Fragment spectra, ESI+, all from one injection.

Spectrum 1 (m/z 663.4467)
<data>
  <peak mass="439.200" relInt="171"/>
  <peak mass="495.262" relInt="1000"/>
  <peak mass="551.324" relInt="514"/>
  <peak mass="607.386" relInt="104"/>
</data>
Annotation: Likely Tris(2,4-di-tert-butylphenyl)phosphate, CC(C)(C)c1ccc(OP(=O)(Oc2ccc(C(C)(C)C)cc2C(C)(C)C)Oc2ccc(C(C)(C)C)cc2C(C)(C)C)c(C(C)(C)C)c1 or a close isomer (C42H63O4P, [M+H]+). Retention 75.2 min.
Assigned peaks: 607.386 = C38H56O4P+; 551.324 = C34H48O4P+; 495.262 = C30H40O4P+; 439.200 = C26H32O4P+
Candidates for C42H63O4P [M+H]+, with the chance of each: Tris(2,4-di-tert-butylphenyl)phosphate, CC(C)(C)c1ccc(OP(=O)(Oc2ccc(C(C)(C)C)cc2C(C)(C)C)Oc2ccc(C(C)(C)C)cc2C(C)(C)C)c(C(C)(C)C)c1, p=40%; tris(3,5-ditert-butylphenyl) phosphate, CC(C)(C)c1cc(OP(=O)(Oc2cc(C(C)(C)C)cc(C(C)(C)C)c2)Oc2cc(C(C)(C)C)cc(C(C)(C)C)c2)cc(C(C)(C)C)c1, p=4%; none of these, p=56%

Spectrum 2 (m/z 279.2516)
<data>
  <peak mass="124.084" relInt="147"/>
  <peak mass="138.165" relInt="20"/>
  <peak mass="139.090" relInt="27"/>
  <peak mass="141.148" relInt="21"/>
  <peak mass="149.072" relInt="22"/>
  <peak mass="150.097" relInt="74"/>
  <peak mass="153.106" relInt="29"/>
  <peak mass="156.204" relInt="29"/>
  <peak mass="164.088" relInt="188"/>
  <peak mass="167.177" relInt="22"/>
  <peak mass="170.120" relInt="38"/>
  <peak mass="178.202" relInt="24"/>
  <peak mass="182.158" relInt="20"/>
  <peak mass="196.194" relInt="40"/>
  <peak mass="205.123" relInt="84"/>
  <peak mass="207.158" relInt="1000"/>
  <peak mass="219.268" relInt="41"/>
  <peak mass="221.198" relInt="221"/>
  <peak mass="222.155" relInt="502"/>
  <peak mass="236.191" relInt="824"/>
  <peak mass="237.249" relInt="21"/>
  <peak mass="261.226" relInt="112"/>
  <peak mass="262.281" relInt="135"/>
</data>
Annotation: Tentative composition C16H31N4+. A better scan would help confirm this. Some main peaks are unassigned, so the spectrum may be mixed. Retention 75.2 min.

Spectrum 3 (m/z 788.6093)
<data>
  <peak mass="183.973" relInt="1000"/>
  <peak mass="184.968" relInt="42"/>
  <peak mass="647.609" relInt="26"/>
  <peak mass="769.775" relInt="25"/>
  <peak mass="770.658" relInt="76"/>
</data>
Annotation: Tentative composition C44H87NO8P+. Some main peaks are unassigned, so the spectrum may be mixed. Retention 75.3 min.

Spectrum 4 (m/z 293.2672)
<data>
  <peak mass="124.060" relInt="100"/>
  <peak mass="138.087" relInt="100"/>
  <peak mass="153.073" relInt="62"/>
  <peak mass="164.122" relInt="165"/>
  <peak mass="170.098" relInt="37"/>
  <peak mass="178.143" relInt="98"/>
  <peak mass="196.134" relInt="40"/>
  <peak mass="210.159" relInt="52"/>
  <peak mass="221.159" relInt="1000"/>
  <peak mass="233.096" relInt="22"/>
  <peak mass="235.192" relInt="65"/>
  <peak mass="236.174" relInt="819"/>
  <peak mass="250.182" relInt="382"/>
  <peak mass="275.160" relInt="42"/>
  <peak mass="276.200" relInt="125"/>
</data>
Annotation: Ion formula C17H33N4+; adduct and structure open. A better scan would help confirm this. Some main peaks are unassigned, so the spectrum may be mixed. Retention 75.4 min.

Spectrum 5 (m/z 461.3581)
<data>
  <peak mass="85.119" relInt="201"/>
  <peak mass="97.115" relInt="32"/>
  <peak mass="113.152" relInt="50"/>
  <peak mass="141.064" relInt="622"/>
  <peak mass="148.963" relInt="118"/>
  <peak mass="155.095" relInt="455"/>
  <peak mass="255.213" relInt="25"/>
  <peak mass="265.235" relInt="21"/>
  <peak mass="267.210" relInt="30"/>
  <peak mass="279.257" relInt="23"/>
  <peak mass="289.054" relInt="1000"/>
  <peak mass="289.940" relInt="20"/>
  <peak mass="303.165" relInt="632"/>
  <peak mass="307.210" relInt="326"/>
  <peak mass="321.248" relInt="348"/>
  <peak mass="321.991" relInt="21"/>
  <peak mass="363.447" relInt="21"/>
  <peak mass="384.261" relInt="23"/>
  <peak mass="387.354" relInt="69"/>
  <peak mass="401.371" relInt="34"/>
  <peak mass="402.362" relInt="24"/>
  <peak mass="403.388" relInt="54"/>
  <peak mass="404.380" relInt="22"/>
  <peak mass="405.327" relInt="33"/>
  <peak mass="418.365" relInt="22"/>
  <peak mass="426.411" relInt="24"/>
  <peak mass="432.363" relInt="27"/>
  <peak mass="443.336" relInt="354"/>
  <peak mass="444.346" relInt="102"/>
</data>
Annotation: Ion formula C29H49O4+; adduct and structure open. A better scan would help confirm this. Some main peaks are unassigned, so the spectrum may be mixed. Retention 75.4 min.

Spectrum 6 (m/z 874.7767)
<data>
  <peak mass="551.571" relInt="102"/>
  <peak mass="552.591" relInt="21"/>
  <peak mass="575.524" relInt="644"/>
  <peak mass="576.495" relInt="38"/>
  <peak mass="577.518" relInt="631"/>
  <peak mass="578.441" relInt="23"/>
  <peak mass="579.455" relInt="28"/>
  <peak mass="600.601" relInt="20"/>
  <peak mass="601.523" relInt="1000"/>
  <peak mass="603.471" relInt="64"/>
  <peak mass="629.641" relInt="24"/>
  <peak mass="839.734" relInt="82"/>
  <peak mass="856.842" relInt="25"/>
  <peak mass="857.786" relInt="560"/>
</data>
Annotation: Tentative composition C55H104NO6+. Retention 75.5 min.
Assigned peaks: 575.524 = C37H69NO3+•; 551.571 = C37H75O2+

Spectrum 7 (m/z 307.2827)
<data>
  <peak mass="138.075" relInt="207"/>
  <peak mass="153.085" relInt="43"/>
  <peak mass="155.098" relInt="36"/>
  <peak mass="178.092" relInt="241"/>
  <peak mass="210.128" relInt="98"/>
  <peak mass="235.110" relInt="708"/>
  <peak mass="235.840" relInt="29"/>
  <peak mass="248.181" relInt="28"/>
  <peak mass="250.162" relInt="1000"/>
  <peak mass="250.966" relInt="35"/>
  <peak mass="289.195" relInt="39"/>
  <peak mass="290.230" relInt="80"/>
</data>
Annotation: Ion formula C18H35N4+; adduct and structure open. A better scan would help confirm this. Some main peaks are unassigned, so the spectrum may be mixed. Retention 75.6 min.

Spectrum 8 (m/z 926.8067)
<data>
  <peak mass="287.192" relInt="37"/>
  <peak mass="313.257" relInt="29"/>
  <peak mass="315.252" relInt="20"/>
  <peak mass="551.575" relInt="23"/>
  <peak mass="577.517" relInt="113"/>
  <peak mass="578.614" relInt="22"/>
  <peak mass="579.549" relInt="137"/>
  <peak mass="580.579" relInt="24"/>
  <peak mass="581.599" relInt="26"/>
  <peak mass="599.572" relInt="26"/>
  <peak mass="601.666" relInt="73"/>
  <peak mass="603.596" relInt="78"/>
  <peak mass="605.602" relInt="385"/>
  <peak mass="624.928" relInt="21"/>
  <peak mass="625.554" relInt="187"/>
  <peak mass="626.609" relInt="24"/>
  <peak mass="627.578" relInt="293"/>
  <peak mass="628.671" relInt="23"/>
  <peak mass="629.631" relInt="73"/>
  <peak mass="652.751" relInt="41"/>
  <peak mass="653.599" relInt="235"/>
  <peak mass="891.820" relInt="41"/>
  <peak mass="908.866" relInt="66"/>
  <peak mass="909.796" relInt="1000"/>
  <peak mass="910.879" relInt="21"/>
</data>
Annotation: Tentative composition C59H108NO6+. Retention 75.7 min.

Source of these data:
Species: Mus musculus
Study design: Lipidomics of mouse lungs during normal postnatal development, comparing post-natal day 7, day 14 and adult animals. Lipid fractions from a modified Folch extraction were analysed by LC-MS/MS.
Strain: C57BL/6J
Method: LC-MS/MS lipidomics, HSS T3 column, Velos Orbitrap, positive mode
Material: lung
Data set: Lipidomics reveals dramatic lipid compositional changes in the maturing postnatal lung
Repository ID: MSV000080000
